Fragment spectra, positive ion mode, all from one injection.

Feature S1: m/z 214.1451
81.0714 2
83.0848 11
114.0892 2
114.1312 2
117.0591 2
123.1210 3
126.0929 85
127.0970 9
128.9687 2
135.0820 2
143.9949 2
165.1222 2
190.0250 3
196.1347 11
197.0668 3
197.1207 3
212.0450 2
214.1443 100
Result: Likely formula C11H19NO3 ([M+H]+, ion C11H20NO3+). This scan alone may not settle the call. tR 165 s.
Peaks: 126.0929 C7H12NO+ (loss of C4H8O2); 196.1347 C11H18NO2+ (loss of H2O); 214.1443 C11H20NO3+ (precursor)

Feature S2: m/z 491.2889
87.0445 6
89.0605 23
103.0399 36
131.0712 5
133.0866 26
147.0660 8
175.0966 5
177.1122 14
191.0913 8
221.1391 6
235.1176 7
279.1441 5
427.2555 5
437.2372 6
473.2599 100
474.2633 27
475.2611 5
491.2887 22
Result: Fragments with one fitting formula: 103.0399 C4H7O3+, 89.0605 C4H9O2+, 87.0445 C4H7O2+. Possible markers: 89.0605 (polyethylene glycol unit). Tentative formulas, best first: C22H43N4O6S+, score 0.30. tR 166 s.

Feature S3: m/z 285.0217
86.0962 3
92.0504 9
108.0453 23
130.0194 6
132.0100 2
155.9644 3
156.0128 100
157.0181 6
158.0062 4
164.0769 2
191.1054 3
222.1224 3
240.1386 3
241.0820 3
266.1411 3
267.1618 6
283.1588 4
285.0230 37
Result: [M+H]+ of C10H9ClN4O2S, probably Sulfachloropyridazine, Nc1ccc(S(=O)(=O)Nc2ccc(Cl)nn2)cc1. Class: Benzene and substituted derivatives. tR 167 s.
Peaks: 92.0504 C6H6N+; 108.0453 C6H6NO+; 156.0128 C6H6NO2S+; 285.0230 C10H10ClN4O2S+ (precursor)
Structure candidates for C10H9ClN4O2S [M+H]+, most likely first: 0.87 Sulfachloropyridazine, Nc1ccc(S(=O)(=O)Nc2ccc(Cl)nn2)cc1; 0.04 Sulfaclozine, Nc1ccc(S(=O)(=O)Nc2cncc(Cl)n2)cc1; 0.09 other

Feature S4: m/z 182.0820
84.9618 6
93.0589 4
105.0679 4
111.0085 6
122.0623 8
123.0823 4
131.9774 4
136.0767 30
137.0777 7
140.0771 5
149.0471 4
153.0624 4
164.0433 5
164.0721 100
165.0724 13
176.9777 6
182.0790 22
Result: Likely formula C9H11NO3 ([M+H]+, ion C9H12NO3+). This scan alone may not settle the call. tR 168 s.
Peaks: 111.0085 C5H3O3+ (loss of C4H9N); 136.0767 C8H10NO+ (loss of CH2O2); 164.0721 C9H10NO2+ (loss of H2O)
Structure candidates for C9H11NO3 [M+H]+, most likely first: 0.12 Tyrosine, NC(Cc1ccc(O)cc1)C(=O)O; 0.88 other

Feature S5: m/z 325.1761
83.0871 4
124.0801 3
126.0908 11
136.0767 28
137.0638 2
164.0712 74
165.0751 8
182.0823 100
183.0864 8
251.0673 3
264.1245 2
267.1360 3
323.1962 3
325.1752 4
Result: Ion formula probably C16H25N2O5+. This ion alone may not settle the call. tR 170 s.
Peaks: 136.0767 C8H10NO+; 164.0712 C9H10NO2+; 182.0823 C9H12NO3+; 325.1752 C16H25N2O5+ (precursor)

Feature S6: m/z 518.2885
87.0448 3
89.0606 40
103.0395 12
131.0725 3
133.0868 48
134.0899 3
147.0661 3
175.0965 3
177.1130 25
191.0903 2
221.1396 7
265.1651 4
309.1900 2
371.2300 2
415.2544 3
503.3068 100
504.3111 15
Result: Fragments with one fitting formula: 103.0395 C4H7O3+, 89.0606 C4H9O2+. Possible markers: 89.0606 (polyethylene glycol unit). tR 171 s.

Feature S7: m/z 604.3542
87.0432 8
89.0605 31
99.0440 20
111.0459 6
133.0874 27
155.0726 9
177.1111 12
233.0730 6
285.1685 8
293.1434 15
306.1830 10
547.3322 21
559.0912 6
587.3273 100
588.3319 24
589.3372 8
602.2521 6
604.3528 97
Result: Likely formula C26H50O14 ([M+NH4]+, ion C26H54NO14+). tR 172 s.
Peaks: 89.0605 C4H9O2+; 99.0440 C5H7O2+; 133.0874 C6H13O3+; 293.1434 C19H19NO2+•; 547.3322 C24H51O13+ (loss of C2H3NO); 587.3273 C26H51O14+ (loss of NH3); 604.3528 C26H54NO14+ (precursor)
Structure candidates for C26H50O14 [M+NH4]+, most likely first: 0.10 OCCOCCOCCOCCOCCOC1COC2C(OCCOCCOCCOCCOCCO)COC12 (in silico); 0.04 O=C(CCCCC(=O)OCCOCCOCCOCCOCCO)OCCOCCOCCOCCOCCO (in silico); 0.86 other

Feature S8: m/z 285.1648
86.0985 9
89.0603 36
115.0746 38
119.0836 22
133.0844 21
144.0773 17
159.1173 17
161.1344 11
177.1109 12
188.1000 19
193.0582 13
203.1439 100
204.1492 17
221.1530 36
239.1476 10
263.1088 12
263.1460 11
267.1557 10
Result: Neutral losses: H2O to 267.1557. Fragments with one fitting formula: 89.0603 C4H9O2+. Possible markers: 89.0603 (polyethylene glycol unit). tR 173 s.

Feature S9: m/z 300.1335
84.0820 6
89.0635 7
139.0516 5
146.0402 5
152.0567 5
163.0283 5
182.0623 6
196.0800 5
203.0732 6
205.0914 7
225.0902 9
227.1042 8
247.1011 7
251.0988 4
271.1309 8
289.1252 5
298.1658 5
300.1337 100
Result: Ion formula probably C16H18N3O3+. This scan alone may not settle the call. tR 176 s.

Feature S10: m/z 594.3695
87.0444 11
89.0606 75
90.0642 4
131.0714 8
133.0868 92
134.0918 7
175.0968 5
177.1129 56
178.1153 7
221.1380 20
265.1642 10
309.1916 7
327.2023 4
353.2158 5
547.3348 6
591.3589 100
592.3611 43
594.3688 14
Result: Likely formula C25H52O14 ([M+NH4]+, ion C25H56NO14+). Class: Organooxygen compounds. tR 177 s.
Peaks: 87.0444 C4H7O2+; 89.0606 C4H9O2+; 131.0714 C6H11O3+; 133.0868 C6H13O3+; 175.0968 C8H15O4+; 177.1129 C8H17O4+; 309.1916 C14H29O7+; 327.2023 C14H31O8+; 547.3348 C24H51O13+ (loss of CH5NO); 594.3688 C25H56NO14+ (precursor)
Structure candidates for C25H52O14 [M+NH4]+, most likely first: 0.08 OCCOCCOCCOCCOCCOCCOCCOCCOCCOCCOCCOCCOCO (in silico); 0.05 OCCOCCOCCOCCOCCOCCOCCOCCOCCOCCOCCOCC(O)CO (in silico); 0.87 other

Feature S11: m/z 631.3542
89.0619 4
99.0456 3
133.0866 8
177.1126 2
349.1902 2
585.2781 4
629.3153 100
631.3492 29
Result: Ion formula probably C28H55O15+. This scan alone may not settle the call. Much of the strong signal is not assigned to this ion. tR 177 s.

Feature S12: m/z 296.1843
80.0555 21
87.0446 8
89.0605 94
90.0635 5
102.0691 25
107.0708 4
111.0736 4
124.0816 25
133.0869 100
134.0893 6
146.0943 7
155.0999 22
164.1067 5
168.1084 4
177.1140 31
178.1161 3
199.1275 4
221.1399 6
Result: Ion formula probably C16H26NO4+. This scan alone may not settle the call. tR 178 s.
Peaks: 87.0446 C4H7O2+; 107.0708 C4H11O3+

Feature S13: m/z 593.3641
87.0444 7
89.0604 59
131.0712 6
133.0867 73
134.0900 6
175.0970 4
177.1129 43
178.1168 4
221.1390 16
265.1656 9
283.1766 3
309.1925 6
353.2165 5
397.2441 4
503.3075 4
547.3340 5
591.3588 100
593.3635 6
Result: Fragments with one fitting formula: 131.0712 C6H11O3+, 89.0604 C4H9O2+, 87.0444 C4H7O2+. Possible markers: 89.0604 (polyethylene glycol unit). tR 179 s.

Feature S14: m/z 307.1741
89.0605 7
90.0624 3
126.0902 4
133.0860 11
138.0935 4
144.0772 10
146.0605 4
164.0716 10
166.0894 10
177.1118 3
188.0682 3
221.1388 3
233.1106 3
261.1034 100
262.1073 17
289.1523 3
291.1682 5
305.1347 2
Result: Fragments with one fitting formula: 144.0772 C5H10N3O2+, 89.0605 C4H9O2+. tR 180 s.

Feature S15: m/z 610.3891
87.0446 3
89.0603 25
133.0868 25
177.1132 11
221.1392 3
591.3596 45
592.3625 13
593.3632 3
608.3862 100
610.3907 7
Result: Fragments with one fitting formula: 133.0868 C6H13O3+, 89.0603 C4H9O2+. Possible markers: 133.0868 (polyethylene glycol unit), 89.0603 (polyethylene glycol unit). tR 180 s.

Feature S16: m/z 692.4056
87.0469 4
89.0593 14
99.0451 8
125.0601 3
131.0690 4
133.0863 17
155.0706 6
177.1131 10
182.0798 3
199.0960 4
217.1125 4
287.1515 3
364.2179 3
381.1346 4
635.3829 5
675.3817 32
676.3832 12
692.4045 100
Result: Neutral losses: NH3 to 675.3817. Fragments with one fitting formula: 99.0451 C5H7O2+, 89.0593 C4H9O2+. Possible markers: 89.0593 (polyethylene glycol unit). tR 181 s.

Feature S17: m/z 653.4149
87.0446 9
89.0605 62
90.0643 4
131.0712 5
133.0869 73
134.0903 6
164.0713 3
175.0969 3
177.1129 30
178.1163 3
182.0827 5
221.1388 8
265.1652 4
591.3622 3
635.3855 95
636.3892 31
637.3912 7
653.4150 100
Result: Fragments with one fitting formula: 133.0869 C6H13O3+, 131.0712 C6H11O3+, 89.0605 C4H9O2+, 87.0446 C4H7O2+. Possible markers: 133.0869 (polyethylene glycol unit), 89.0605 (polyethylene glycol unit). tR 181 s.

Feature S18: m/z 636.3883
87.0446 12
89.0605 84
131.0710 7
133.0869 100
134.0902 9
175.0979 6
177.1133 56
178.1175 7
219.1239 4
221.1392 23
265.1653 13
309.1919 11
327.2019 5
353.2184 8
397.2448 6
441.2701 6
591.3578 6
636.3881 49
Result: Fragments with one fitting formula: 133.0869 C6H13O3+, 89.0605 C4H9O2+, 87.0446 C4H7O2+. Possible markers: 133.0869 (polyethylene glycol unit), 89.0605 (polyethylene glycol unit). tR 183 s.

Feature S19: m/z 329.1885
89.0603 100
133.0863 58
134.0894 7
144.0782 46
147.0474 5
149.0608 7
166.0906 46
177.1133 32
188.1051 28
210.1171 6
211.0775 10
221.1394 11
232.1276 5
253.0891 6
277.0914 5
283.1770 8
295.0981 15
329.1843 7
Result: Ion formula probably C19H25N2O3+. This scan alone may not settle the call. tR 183 s.
Peaks: 149.0608 C9H9O2+; 211.0775 C14H11O2+; 329.1843 C19H25N2O3+ (precursor)

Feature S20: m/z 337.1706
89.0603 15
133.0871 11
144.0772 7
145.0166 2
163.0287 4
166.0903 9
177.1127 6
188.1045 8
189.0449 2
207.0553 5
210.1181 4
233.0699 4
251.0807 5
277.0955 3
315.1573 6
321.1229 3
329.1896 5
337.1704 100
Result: Fragments with one fitting formula: 144.0772 C5H10N3O2+, 133.0871 C6H13O3+, 89.0603 C4H9O2+. Possible markers: 133.0871 (polyethylene glycol unit), 89.0603 (polyethylene glycol unit). tR 183 s.

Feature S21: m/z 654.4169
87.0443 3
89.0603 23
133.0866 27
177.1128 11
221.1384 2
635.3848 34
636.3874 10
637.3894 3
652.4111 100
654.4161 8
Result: [M+NH4]+ of C28H58O15; best candidate, uncertain: HO-PEG14-OH, OCCOCCOCCOCCOCCOCCOCCOCCOCCOCCOCCOCCOCCOCCO. The selected precursor is its M+2 isotope peak. tR 184 s.

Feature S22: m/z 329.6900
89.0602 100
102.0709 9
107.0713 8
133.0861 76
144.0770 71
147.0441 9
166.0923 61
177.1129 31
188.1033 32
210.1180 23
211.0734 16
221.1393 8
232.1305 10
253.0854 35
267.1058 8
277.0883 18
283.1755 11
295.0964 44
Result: Fragments with one fitting formula: 107.0713 C4H11O3+, 89.0602 C4H9O2+. Possible markers: 89.0602 (polyethylene glycol unit). tR 184 s.

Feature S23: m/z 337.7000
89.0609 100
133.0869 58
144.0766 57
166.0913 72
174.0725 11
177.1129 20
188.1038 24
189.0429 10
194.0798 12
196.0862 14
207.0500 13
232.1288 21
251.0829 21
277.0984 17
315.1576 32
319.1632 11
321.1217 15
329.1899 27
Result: Fragments with one fitting formula: 133.0869 C6H13O3+, 89.0609 C4H9O2+. Possible markers: 133.0869 (polyethylene glycol unit), 89.0609 (polyethylene glycol unit). tR 184 s.

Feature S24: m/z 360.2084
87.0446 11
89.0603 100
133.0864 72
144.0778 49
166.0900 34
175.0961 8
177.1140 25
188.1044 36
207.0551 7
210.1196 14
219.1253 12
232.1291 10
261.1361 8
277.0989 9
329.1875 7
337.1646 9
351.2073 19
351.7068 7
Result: Fragments with one fitting formula: 89.0603 C4H9O2+, 87.0446 C4H7O2+. Possible markers: 89.0603 (polyethylene glycol unit). tR 185 s.

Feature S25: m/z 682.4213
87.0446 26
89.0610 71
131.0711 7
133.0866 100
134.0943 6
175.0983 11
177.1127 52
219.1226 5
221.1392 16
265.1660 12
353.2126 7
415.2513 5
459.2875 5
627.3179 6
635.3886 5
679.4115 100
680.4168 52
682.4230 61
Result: Likely formula C29H60O16 ([M+NH4]+, ion C29H64NO16+). Class: Organooxygen compounds. tR 185 s.
Peaks: 87.0446 C4H7O2+; 89.0610 C4H9O2+; 131.0711 C6H11O3+; 133.0866 C6H13O3+; 175.0983 C8H15O4+; 177.1127 C8H17O4+; 219.1226 C10H19O5+; 221.1392 C10H21O5+; 265.1660 C12H25O6+; 353.2126 C23H29O3+; 635.3886 C28H59O15+ (loss of CH5NO)

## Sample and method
Organism: Homo sapiens
MS platform: maXis
Study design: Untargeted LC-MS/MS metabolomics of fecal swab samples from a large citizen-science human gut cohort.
Clinical group: unhealthy (not otherwise specified)
Material: feces
Extract: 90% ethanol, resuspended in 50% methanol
Project: AmericanGut3K dataset
Keywords: Fecal
